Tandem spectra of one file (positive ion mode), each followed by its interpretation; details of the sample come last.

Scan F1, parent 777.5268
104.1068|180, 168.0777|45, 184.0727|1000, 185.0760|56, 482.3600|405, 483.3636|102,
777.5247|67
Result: Tentatively the lipid PC 36:7 (C44H74NO8P, [M+H]+). The selected precursor is its M+1 isotope peak. tR 1075 s.

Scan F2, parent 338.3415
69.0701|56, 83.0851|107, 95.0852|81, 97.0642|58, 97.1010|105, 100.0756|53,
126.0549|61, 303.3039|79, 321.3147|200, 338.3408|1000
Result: Likely formula C22H43NO ([M+H]+, ion C22H44NO+). tR 1086 s.
Peak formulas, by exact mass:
  69.0701 = C5H9+
  83.0851 = C6H11+
  95.0852 = C7H11+
  97.0642 = C6H9O+
  97.1010 = C7H13+
  100.0756 = C5H10NO+
  303.3039 = C22H39+ (H2O + NH3 lost)
  321.3147 = C22H41O+ (NH3 lost)
  338.3408 = C22H44NO+ (precursor)

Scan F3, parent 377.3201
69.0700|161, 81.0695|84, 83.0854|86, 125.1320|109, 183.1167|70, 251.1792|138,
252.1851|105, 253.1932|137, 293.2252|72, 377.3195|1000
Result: Likely formula C28H44O2 ([M+H-2H2O]+, ion C28H41+). tR 1081 s.
Peak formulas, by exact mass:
  69.0700 = C5H9+
  81.0695 = C6H9+
  83.0854 = C6H11+
  125.1320 = C9H17+
  183.1167 = C14H15+
  251.1792 = C19H23+
  293.2252 = C22H29+ (C6H12 lost)
  377.3195 = C28H41+ (precursor)
Structure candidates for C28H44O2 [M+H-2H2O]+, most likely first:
  5,6-Epoxyergosterol, CC(C)C(C)C=CC(C)C1CCC2C3=CC4OC45CC(O)CCC5(C)C3CCC21C, p=13%
  CC(C)C(C)C=CC(C)C1CCC2C3=CCC4(O)CC(O)CCC4(C)C3=CCC21C (in silico), p=4%
  CC(C)C(C)C=CC(C)C1CCC2C3=CC(O)C4=CC(O)CCC4(C)C3CCC21C (in silico), p=4%
  other, p=79%

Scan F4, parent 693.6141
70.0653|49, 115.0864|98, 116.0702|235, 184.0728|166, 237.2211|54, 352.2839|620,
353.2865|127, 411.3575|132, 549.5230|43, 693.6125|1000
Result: Best ion formula, uncertain: C42H81N2O5+. This spectrum alone may not be enough to confirm it. tR 1088 s.
Peak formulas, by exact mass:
  70.0653 = C4H8N+
  115.0864 = C5H11N2O+
  116.0702 = C5H10NO2+
  237.2211 = C16H29O+
  352.2839 = C21H38NO3+
  411.3575 = C24H47N2O3+
  549.5230 = C36H69O3+
  693.6125 = C42H81N2O5+ (precursor)

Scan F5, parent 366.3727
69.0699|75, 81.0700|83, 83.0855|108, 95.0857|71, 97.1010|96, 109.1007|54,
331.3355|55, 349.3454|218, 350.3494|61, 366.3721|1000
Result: Likely formula C24H47NO ([M+H]+, ion C24H48NO+). tR 1079 s.
Peak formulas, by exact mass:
  69.0699 = C5H9+
  81.0700 = C6H9+
  83.0855 = C6H11+
  95.0857 = C7H11+
  97.1010 = C7H13+
  109.1007 = C8H13+
  331.3355 = C24H43+ (H2O + NH3 lost)
  349.3454 = C24H45O+ (NH3 lost)
  366.3721 = C24H48NO+ (precursor)

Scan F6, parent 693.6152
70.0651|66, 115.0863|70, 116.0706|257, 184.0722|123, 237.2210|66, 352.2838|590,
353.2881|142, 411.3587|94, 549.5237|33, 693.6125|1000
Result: By mass alone: 116.0706 C5H10NO2+, 115.0863 C5H11N2O+, 70.0651 C4H8N+. Candidate ion formulas, none certain: C42H81N2O5+, score 0.15. tR 1090 s.

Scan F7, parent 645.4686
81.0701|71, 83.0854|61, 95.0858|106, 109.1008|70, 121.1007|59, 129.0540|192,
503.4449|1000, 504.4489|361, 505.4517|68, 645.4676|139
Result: Best ion formula, uncertain: C37H66NaO7+. tR 1051 s.
Peak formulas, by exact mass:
  81.0701 = C6H9+
  83.0854 = C6H11+
  95.0858 = C7H11+
  109.1008 = C8H13+
  121.1007 = C9H13+
  129.0540 = C6H9O3+
  503.4449 = C33H59O3+
  645.4676 = C37H66NaO7+ (precursor)

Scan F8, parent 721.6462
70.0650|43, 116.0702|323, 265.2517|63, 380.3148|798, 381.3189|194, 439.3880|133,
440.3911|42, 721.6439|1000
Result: By mass alone: 116.0702 C5H10NO2+, 70.0650 C4H8N+. Candidate ion formulas, none certain: C44H85N2O5+, score 0.16. tR 1162 s.

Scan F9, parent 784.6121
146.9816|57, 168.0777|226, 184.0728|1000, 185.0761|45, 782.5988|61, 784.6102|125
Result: Best ion formula, uncertain: C45H85NO7P+. The selected precursor is its M+2 isotope peak. tR 1085 s.

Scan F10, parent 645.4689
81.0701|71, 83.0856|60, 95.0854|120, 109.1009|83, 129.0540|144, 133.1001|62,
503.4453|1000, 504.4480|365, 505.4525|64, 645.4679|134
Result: Best ion formula, uncertain: C37H66NaO7+. tR 1052 s.
Peak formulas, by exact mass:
  81.0701 = C6H9+
  83.0856 = C6H11+
  95.0854 = C7H11+
  109.1009 = C8H13+
  129.0540 = C6H9O3+
  133.1001 = C10H13+
  503.4453 = C33H59O3+
  645.4679 = C37H66NaO7+ (precursor)

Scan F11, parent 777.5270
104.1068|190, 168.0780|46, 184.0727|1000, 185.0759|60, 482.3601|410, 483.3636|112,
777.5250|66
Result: Best ion formula, uncertain: C44H75NO8P+. The selected precursor is its M+1 isotope peak. tR 1073 s.

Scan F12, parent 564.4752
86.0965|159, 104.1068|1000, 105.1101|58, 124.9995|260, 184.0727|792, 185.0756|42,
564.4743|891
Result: By mass alone: 104.1068 C5H14NO+, 86.0965 C5H12N+. Often a marker: 104.1068 (choline); isomers are possible. Candidate ion formulas, none certain: C31H67NO5P+, score 0.14. tR 1038 s.

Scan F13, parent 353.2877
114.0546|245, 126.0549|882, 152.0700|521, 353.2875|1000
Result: Likely formula C21H37NO3 ([M+H]+, ion C21H38NO3+). The selected precursor is its M+1 isotope peak. tR 1049 s.

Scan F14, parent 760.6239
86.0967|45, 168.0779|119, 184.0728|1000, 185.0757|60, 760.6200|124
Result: Tentatively the lipid PC O-35:1 (C43H86NO7P, [M+H]+). This scan alone may not settle the call. tR 1282 s.
Peak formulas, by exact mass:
  86.0967 = C5H12N+
  168.0779 = C5H15NO3P+
  760.6200 = C43H87NO7P+ (precursor)

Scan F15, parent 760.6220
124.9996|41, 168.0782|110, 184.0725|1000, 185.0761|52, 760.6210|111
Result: Likely the lipid PC O-35:1 (C43H86NO7P, [M+H]+). This scan alone may not settle the call. tR 1283 s.
Peak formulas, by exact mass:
  124.9996 = C2H6O4P+
  168.0782 = C5H15NO3P+
  760.6210 = C43H87NO7P+ (precursor)

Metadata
Species: Dictyonella (sponge)
Method: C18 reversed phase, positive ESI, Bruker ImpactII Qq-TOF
Setting: Solomon Islands
Extract: dichloromethane-methanol (1:1)
Material: frozen sponge tissue
Data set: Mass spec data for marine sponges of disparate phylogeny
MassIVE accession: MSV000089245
